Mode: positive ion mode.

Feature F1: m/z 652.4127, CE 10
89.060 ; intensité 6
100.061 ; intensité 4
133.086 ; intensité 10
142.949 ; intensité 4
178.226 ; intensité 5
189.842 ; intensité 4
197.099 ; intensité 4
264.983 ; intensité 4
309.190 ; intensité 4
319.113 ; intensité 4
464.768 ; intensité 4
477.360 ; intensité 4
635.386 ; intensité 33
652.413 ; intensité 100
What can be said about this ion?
Best ion formula, uncertain: C28H62NO15+. This scan alone may not settle the call.

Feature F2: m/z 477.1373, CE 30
89.060 ; intensité 3
133.086 ; intensité 2
301.039 ; intensité 4
301.105 ; intensité 100 [C15H18NaO5+]
301.139 ; intensité 3
301.157 ; intensité 2
319.049 ; intensité 7
477.138 ; intensité 2 [C21H26NaO11+ precursor]
Identity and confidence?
Likely formula C21H26O11 ([M+Na]+, ion C21H26NaO11+). (p = 0.90).

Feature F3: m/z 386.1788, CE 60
56.965 ; intensité 38
57.070 ; intensité 100 [C4H9+]
84.960 ; intensité 10
91.054 ; intensité 9 [C7H7+]
93.070 ; intensité 17 [C7H9+]
105.070 ; intensité 10 [C8H9+]
107.086 ; intensité 17 [C8H11+]
128.986 ; intensité 14
141.022 ; intensité 14
144.981 ; intensité 17
159.033 ; intensité 18
162.991 ; intensité 12
180.136 ; intensité 10 [C9H19NNaO+]
228.099 ; intensité 9
What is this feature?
Likely formula C16H29NO8 ([M+Na]+, ion C16H29NNaO8+). This scan alone may not settle the call. (p = 0.92).

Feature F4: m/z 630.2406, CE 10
74.050 ; intensité 2
106.080 ; intensité 2
167.063 ; intensité 2
264.962 ; intensité 2
278.176 ; intensité 18 [C16H24NO3+]
309.181 ; intensité 2
321.073 ; intensité 2
322.092 ; intensité 2
454.206 ; intensité 100
454.235 ; intensité 12 [C27H34O6+•]
601.985 ; intensité 2
602.633 ; intensité 2
625.741 ; intensité 2
630.241 ; intensité 5 [C28H40NO15+ precursor]
Identity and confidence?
Best ion formula, uncertain: C28H40NO15+. (p = 0.63).

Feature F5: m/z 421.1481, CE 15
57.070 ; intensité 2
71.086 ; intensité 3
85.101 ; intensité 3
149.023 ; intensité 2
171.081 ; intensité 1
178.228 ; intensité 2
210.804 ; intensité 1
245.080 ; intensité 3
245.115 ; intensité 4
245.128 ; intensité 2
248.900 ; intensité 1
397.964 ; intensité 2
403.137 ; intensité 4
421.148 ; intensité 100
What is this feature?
Best ion formula, uncertain: C19H26NaO9+. This scan alone may not settle the call.

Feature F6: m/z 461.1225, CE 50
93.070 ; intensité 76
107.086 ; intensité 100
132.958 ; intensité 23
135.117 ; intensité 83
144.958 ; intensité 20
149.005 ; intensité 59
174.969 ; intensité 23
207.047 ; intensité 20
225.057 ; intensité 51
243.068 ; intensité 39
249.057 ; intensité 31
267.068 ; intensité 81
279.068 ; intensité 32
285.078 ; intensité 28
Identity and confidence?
Small ions: 135.117 C10H15+, 107.086 C8H11+, 93.070 C7H9+.

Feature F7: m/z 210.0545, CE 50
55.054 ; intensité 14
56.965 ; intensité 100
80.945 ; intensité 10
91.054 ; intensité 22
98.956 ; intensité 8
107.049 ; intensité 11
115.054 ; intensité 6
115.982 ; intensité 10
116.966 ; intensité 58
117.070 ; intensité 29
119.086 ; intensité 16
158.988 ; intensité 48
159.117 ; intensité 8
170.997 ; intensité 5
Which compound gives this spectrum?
Small ions: 117.070 C9H9+, 115.054 C9H7+, 107.049 C7H7O+, 91.054 C7H7+, 55.054 C4H7+. Commonly read as 91.054 (benzyl or tropylium), though other structures fit.

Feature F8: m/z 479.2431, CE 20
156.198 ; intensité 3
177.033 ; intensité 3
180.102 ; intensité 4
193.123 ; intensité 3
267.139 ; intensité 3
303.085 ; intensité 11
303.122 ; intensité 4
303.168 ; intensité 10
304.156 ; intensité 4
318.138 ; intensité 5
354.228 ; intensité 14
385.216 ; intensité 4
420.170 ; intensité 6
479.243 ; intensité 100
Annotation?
Precursor loses C3H9N to 420.170. Formula candidates: C21H39N2O8S+ (score 0.10, explains 67%).

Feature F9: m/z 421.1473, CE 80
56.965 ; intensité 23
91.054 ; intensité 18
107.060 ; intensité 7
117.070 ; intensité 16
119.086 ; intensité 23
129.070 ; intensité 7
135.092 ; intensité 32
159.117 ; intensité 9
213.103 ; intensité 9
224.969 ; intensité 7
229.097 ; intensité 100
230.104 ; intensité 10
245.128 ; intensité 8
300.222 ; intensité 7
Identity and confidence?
The ion is C19H26NaO9+. This ion alone may not settle the call.

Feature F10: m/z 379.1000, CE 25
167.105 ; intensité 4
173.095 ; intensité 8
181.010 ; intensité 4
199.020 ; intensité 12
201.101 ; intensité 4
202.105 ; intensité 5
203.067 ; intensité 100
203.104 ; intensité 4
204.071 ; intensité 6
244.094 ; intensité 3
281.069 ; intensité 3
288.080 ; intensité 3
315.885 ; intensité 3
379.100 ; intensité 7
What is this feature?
Likely formula C16H20O9 ([M+Na]+, ion C16H20NaO9+).

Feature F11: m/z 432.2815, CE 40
89.060 ; intensité 100 [C4H9O2+]
98.984 ; intensité 6
114.066 ; intensité 8
133.086 ; intensité 27 [C6H13O3+]
145.102 ; intensité 15 [C11H13+]
173.096 ; intensité 15 [C12H13O+]
178.226 ; intensité 8
191.107 ; intensité 21 [C12H15O2+]
235.018 ; intensité 6
275.058 ; intensité 10
280.807 ; intensité 6
289.130 ; intensité 22
321.107 ; intensité 6
331.119 ; intensité 7
What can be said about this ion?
Tentatively Nonaethylene glycol, OCCOCCOCCOCCOCCOCCOCCOCCOCCO (C18H38O10, [M+NH4]+). This scan alone may not settle the call. (p = 0.65).
Chance of each structure for C18H38O10 [M+NH4]+: Nonaethylene glycol, OCCOCCOCCOCCOCCOCCOCCOCCOCCO: 65%; not listed: 35%

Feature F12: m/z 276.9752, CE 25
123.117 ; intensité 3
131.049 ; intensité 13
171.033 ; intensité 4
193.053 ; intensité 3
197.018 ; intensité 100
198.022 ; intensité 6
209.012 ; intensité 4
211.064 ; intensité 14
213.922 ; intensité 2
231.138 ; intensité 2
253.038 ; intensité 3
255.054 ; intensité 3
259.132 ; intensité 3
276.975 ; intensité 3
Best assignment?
Precursor loses SO3 to 197.018.

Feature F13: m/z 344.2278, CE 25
85.029 ; intensité 16 [C4H5O2+]
89.060 ; intensité 100 [C4H9O2+]
133.086 ; intensité 82 [C6H13O3+]
158.097 ; intensité 42 [C11H12N+]
159.117 ; intensité 7 [C12H15+]
177.112 ; intensité 20 [C8H17O4+]
189.007 ; intensité 7
243.054 ; intensité 21
297.100 ; intensité 7
298.105 ; intensité 6
299.128 ; intensité 7
321.064 ; intensité 11
327.201 ; intensité 12 [C14H31O8+]
339.075 ; intensité 7
Which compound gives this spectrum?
Best ion formula, uncertain: C14H34NO8+. (p = 0.90).

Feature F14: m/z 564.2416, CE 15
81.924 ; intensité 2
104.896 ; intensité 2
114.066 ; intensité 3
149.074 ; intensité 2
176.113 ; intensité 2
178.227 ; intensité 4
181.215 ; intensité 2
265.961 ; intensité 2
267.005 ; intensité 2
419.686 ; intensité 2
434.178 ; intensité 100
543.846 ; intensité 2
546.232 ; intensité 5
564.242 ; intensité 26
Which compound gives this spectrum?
Formula candidates: C24H42N3O8S2+ (score 0.22, explains 55%).

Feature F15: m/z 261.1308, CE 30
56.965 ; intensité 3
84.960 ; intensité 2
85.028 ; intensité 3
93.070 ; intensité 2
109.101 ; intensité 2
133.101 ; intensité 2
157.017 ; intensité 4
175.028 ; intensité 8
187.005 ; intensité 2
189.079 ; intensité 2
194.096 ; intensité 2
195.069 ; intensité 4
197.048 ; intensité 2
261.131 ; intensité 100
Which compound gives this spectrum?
Small ions: 109.101 C8H13+.

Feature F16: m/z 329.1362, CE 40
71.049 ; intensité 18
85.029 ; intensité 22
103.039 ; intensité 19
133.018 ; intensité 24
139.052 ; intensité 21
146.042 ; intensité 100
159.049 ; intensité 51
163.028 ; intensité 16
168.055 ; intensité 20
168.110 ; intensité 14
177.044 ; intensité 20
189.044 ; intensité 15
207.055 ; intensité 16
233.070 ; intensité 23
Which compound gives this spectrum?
Small ions: 103.039 C4H7O3+, 85.029 C4H5O2+, 71.049 C4H7O+.

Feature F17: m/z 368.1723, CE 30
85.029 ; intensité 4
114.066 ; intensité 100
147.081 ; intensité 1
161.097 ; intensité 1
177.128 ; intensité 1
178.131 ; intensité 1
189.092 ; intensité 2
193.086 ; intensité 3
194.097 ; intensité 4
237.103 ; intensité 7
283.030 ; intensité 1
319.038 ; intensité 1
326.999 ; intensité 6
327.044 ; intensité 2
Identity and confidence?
Formula candidates: C19H22N5O3+ (score 0.83, explains 80%). The first would be C19H21N5O3 as [M+H]+. If C19H22N5O3+: fragments: 237.103 C15H13N2O+, 114.066 C4H8N3O+.

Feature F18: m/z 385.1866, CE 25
85.029 ; intensité 4 [C4H5O2+]
113.023 ; intensité 5 [C5H5O3+]
121.102 ; intensité 5 [C9H13+]
137.096 ; intensité 12 [C9H13O+]
141.019 ; intensité 5 [C6H5O4+]
149.097 ; intensité 8 [C10H13O+]
149.133 ; intensité 5 [C11H17+]
151.112 ; intensité 7 [C10H15O+]
159.029 ; intensité 4 [C6H7O5+]
165.128 ; intensité 17 [C11H17O+]
191.144 ; intensité 9 [C13H19O+]
209.116 ; intensité 5
209.154 ; intensité 100 [C13H21O2+]
232.930 ; intensité 5
Annotation?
Likely formula C19H28O8 ([M+H]+, ion C19H29O8+). (p = 0.85).

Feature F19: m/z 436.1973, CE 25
86.097 ; intensité 2
189.055 ; intensité 9 [C11H9O3+]
260.148 ; intensité 2
274.144 ; intensité 100 [C16H20NO3+]
278.056 ; intensité 1
436.197 ; intensité 28 [C22H30NO8+ precursor]
Identity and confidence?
Best ion formula, uncertain: C22H30NO8+. (p = 0.67).

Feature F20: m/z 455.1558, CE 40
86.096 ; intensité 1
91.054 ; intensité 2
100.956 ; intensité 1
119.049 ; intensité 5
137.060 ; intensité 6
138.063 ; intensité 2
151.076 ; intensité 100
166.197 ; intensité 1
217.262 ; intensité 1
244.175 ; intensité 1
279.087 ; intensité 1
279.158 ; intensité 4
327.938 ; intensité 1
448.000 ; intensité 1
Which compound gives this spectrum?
Small ions: 151.076 C9H11O2+, 137.060 C8H9O2+.

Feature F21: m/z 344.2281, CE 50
56.965 ; intensité 69
81.070 ; intensité 11 [C6H9+]
85.029 ; intensité 48 [C4H5O2+]
89.060 ; intensité 100 [C4H9O2+]
113.107 ; intensité 12
117.070 ; intensité 11 [C9H9+]
143.073 ; intensité 11
144.081 ; intensité 11
158.096 ; intensité 56 [C11H12N+]
159.117 ; intensité 15 [C12H15+]
168.081 ; intensité 15
189.007 ; intensité 11
215.074 ; intensité 17
225.043 ; intensité 9
What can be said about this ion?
Best ion formula, uncertain: C14H34NO8+. (p = 0.90).

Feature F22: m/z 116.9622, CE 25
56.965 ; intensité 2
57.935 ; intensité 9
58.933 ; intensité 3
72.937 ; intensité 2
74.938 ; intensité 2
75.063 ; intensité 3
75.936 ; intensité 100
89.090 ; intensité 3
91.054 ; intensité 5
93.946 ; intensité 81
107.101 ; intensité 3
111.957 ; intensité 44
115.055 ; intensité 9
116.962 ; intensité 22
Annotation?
Reads as inorganic or metal-containing ion. (p = 0.80).

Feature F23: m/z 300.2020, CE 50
56.965 ; intensité 13
89.060 ; intensité 69 [C4H9O2+]
91.054 ; intensité 11 [C7H7+]
117.070 ; intensité 26 [C9H9+]
118.073 ; intensité 10
119.086 ; intensité 100 [C9H11+]
129.070 ; intensité 12 [C10H9+]
165.000 ; intensité 20
166.073 ; intensité 11
182.104 ; intensité 23
191.015 ; intensité 13
193.031 ; intensité 21
193.097 ; intensité 10
213.036 ; intensité 9
Which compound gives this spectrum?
Likely Hexaethylene glycol, OCCOCCOCCOCCOCCOCCO (C12H26O7, [M+NH4]+). This scan alone may not settle the call. (p = 0.83).
Chance of each structure for C12H26O7 [M+NH4]+: Hexaethylene glycol, OCCOCCOCCOCCOCCOCCO: 83%; not listed: 17%

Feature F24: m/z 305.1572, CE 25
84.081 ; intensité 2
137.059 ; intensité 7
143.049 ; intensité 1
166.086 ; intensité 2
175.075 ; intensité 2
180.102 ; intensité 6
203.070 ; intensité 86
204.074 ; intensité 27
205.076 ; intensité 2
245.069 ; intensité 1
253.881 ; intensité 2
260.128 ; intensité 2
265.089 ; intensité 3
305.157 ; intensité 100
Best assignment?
Best ion formula, uncertain: C17H22NO4+. What was isolated is the M+1 isotope of that ion. (p = 0.80).

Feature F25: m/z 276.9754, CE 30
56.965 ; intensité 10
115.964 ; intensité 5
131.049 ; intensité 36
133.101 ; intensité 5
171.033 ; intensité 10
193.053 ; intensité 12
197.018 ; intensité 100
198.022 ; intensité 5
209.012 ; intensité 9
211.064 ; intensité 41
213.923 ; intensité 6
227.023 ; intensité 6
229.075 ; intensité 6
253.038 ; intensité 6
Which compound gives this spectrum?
Precursor loses SO3 to 197.018.

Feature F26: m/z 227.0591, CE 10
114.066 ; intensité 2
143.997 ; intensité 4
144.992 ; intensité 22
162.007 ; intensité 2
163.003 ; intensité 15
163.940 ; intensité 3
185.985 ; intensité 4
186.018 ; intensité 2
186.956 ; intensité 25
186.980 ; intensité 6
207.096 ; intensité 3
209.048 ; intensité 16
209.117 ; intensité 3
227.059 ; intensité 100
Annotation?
Precursor loses H2O to 209.048. Small ions: 114.066 C4H8N3O+.

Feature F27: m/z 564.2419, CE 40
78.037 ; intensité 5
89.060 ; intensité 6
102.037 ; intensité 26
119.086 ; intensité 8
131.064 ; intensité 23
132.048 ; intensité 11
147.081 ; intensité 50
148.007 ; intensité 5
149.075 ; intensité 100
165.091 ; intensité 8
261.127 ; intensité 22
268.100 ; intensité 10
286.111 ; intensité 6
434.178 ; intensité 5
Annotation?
Formula candidates: C24H42N3O8S2+ (score 0.55, explains 100%). The first would be C24H41N3O8S2 as [M+H]+. If C24H42N3O8S2+: peaks explained: 434.178 C18H32N3O5S2+, 286.111 C13H20NO4S+, 268.100 C13H18NO3S+, 165.091 C10H13O2+, 149.075 C5H13N2OS+, 148.007 C4H6NO3S+, 147.081 C10H11O+, 132.048 C5H10NOS+, 131.064 C5H11N2S+, 119.086 C9H11+, 102.037 C4H8NS+, 89.060 C4H9O2+, 78.037 C2H8NS+.

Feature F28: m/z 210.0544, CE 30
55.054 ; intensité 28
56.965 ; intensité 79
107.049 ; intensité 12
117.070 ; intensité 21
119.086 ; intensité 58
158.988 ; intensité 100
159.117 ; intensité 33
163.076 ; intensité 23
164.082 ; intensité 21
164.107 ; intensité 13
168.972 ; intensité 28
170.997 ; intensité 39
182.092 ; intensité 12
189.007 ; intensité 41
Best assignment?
Small ions: 117.070 C9H9+, 107.049 C7H7O+, 55.054 C4H7+.

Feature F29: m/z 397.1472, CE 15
159.117 ; intensité 4
182.977 ; intensité 1
192.961 ; intensité 2
210.972 ; intensité 5
221.081 ; intensité 3
221.115 ; intensité 100 [C11H18NaO3+]
280.978 ; intensité 1
309.061 ; intensité 2
351.049 ; intensité 2
369.081 ; intensité 2
379.173 ; intensité 2
397.147 ; intensité 31 [C17H26NaO9+ precursor]
What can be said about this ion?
Likely formula C17H26O9 ([M+Na]+, ion C17H26NaO9+). (p = 0.74).

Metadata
Study organism: Homo sapiens
Study: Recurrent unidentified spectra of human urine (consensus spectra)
